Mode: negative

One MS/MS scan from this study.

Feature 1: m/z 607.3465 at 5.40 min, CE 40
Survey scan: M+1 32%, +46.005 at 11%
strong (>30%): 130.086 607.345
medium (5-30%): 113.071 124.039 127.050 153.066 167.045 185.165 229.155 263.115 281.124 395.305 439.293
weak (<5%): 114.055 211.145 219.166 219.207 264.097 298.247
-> Tentative formulas, best first: C28H51N2O12- (97% of fragment height). Low-mass fragments fit 113.071 C5H9N2O-.
